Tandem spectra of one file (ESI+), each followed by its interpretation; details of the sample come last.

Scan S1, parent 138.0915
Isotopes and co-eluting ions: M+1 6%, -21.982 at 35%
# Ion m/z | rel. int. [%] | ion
138.092 | 100 | C8H12NO+ precursor
121.089 | 8 | 
120.081 | 3 | C8H10N+
91.129 | 3 | 
103.056 | 3 | C8H7+
Annotation: Ion C8H12NO+, likely [M+H]+ of C8H11NO; structure open. Estimated probability 0.89. tR 21.5 min. CE 35.

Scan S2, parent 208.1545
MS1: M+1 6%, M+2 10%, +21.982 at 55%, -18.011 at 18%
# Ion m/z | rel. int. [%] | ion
101.060 | 100 | C5H9O2+
73.066 | 77 | C4H9O+
146.118 | 46 | 
208.156 | 24 | C9H22NO4+ precursor
59.050 | 19 | C3H7O+
150.112 | 16 | C6H16NO3+
77.048 | 16 | 
63.947 | 13 | 
Annotation: Best ion formula, uncertain: C9H22NO4+. Estimated probability 0.65. tR 21.5 min. CE 35.

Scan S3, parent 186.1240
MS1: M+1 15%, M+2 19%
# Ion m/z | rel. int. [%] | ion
186.124 | 100 | C8H16N3O2+ precursor
140.118 | 7 | C7H14N3+
107.086 | 6 | 
81.994 | 2 | C3NO2+
Annotation: Ion C8H16N3O2+, likely [M+H]+ of C8H15N3O2; structure open. A better scan would help confirm this. Estimated probability 0.77. tR 21.6 min. CE 35.
Ranked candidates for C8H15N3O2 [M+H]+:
- O=C(O)C1NNC2CCCCC2N1, p=0.10
- 1-(diaminomethylideneamino)cyclohexane-1-carboxylic acid, NC(N)=NC1(C(=O)O)CCCCC1, p=0.09
- O=C(O)C1NNC2CCCCCN21 (in silico), p=0.04
- something else, p=0.77

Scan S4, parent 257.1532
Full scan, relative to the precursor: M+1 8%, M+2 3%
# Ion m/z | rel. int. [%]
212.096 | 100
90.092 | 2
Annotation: Best ion formula, uncertain: C12H21N2O4+. Another ion of the same compound would help confirm this. Some main peaks are unassigned, so the spectrum may be mixed. tR 21.6 min. CE 35.

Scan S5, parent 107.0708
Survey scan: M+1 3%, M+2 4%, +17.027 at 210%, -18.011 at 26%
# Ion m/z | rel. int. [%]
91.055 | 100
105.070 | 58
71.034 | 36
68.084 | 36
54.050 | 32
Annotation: Best ion formula, uncertain: C4H11O3+. Some main peaks are unassigned, so the spectrum may be mixed. tR 21.7 min. CE 35.

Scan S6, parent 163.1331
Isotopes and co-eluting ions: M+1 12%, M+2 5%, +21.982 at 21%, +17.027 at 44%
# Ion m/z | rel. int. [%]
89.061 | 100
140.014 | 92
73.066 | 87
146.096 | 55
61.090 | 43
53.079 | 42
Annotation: Ion C8H19O3+, likely [M+H]+ of C8H18O3; structure open. Some main peaks are unassigned, so the spectrum may be mixed. tR 21.8 min. CE 35.

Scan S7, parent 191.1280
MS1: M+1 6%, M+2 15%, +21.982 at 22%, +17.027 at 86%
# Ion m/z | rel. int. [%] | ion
73.066 | 100 | C4H9O+
101.060 | 98 | C5H9O2+
59.050 | 39 | C3H7O+
174.002 | 38 | 
77.040 | 18 | C6H5+
Annotation: Ion C9H19O4+, likely [M+H]+ of C9H18O4; structure open. Estimated probability 0.89. tR 21.8 min. CE 35.

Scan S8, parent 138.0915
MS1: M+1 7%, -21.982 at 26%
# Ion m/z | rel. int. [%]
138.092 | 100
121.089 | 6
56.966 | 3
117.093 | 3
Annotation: Best ion formula, uncertain: C8H12NO+. Estimated probability 0.76. tR 21.8 min. CE 35.

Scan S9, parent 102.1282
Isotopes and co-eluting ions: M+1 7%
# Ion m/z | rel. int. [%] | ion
102.128 | 100 | C6H16N+ precursor
74.061 | 12 | 
60.082 | 12 | C3H10N+
58.066 | 9 | C3H8N+
74.097 | 9 | C4H12N+
57.071 | 5 | C4H9+
Annotation: Ion formula C6H16N+; adduct and structure open. Likely class: Organonitrogen compounds. Estimated probability 0.99. tR 21.8 min. CE 35.

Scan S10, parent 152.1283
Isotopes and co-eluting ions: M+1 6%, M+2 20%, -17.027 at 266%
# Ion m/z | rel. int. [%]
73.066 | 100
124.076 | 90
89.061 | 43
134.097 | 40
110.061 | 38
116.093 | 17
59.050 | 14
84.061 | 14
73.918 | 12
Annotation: [M+NH4]+ of C6H14O3; a weak lead is 2-(2-Ethoxyethoxy)ethanol, CCOCCOCCO or something close to it. tR 21.9 min. CE 35.

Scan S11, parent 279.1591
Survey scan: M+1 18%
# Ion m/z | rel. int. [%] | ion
149.024 | 100 | C8H5O3+
91.129 | 6 | 
57.071 | 6 | C4H9+
197.094 | 5 | 
242.796 | 4 | 
170.054 | 4 | 
Annotation: [M+H]+ of C16H22O4; a weak lead is Dibutyl phthalate, CCCCOC(=O)c1ccccc1C(=O)OCCCC or something close to it. Likely class: Benzene and substituted derivatives. Estimated probability 0.52. tR 21.9 min. CE 35.
Ranked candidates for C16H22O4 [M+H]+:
- Dibutyl phthalate, CCCCOC(=O)c1ccccc1C(=O)OCCCC, p=0.52
- Diisobutyl phthalate, CC(C)COC(=O)c1ccccc1C(=O)OCC(C)C, p=0.11
- MEHP, CCCCC(CC)COC(=O)c1ccccc1C(=O)O, p=0.05
- something else, p=0.32

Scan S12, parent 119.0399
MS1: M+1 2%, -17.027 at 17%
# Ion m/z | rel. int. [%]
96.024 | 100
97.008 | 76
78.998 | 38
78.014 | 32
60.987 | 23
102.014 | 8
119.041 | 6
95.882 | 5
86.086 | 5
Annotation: Reads as aluminium adduct ion (AlC2H8N2O2+). Estimated probability 0.83. tR 22.0 min. CE 35.

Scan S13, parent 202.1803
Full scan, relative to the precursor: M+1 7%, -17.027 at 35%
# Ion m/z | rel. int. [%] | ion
102.092 | 100 | C5H12NO+
202.180 | 83 | C11H24NO2+ precursor
62.061 | 18 | C2H8NO+
76.095 | 16 | 
Annotation: Best ion formula, uncertain: C11H24NO2+. Estimated probability 0.89. tR 22.0 min. CE 35.
Ranked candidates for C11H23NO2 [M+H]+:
- 4-Hydroxy-1-(2-hydroxyethyl)-2,2,6,6-tetramethylpiperidine, CC1(C)CC(O)CC(C)(C)N1CCO, p=0.40
- something else, p=0.60

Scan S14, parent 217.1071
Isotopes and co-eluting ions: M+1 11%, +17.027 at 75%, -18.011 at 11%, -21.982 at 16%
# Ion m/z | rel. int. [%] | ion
155.071 | 100 | C8H11O3+
111.044 | 85 | C6H7O2+
173.082 | 44 | C8H13O4+
83.050 | 21 | C5H7O+
69.071 | 20 | C5H9+
217.107 | 19 | C10H17O5+ precursor
163.070 | 14 | 
199.982 | 13 | 
67.014 | 11 | 
57.052 | 10 | 
Annotation: [M+H]+ of C10H16O5; a weak lead is Lactone G (AA-DEG), O=C1CCCCC(=O)OCCOCCO1 or something close to it. Estimated probability 0.65. tR 22.0 min. CE 35.
Ranked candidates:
- Lactone G (AA-DEG), O=C1CCCCC(=O)OCCOCCO1 as [M+H]+, p=0.33
- bis(2-hydroxyethyl) hexanedioate, O=C(CCCCC(=O)OCCO)OCCO as [M+H-H2O]+, p=0.07
- 6-[2-(2-hydroxyethoxy)ethoxy]-6-oxohexanoic acid, O=C(O)CCCCC(=O)OCCOCCO as [M+H-H2O]+, p=0.06
- something else, p=0.54

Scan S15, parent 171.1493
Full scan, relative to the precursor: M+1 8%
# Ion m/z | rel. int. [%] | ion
125.108 | 100 | C7H13N2+
89.072 | 43 | C3H9N2O+
72.045 | 32 | C3H6NO+
171.149 | 27 | C9H19N2O+ precursor
83.086 | 13 | C6H11+
111.081 | 8 | C7H11O+
72.082 | 5 | C4H10N+
93.070 | 4 | C7H9+
91.129 | 4 | 
55.055 | 3 | 
154.086 | 3 | 
126.092 | 3 | 
Annotation: Ion C9H19N2O+, likely [M+H]+ of C9H18N2O; structure open. Estimated probability 0.80. tR 22.1 min. CE 35.

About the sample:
Species: Mus musculus
Mass spectrometer: Thermo Q Exactive Orbitrap
Treatment: IL-2 and IL-15 stimulation
Material: primary NK cells from spleen
Study: Primary human and mouse NK cell metabolomics
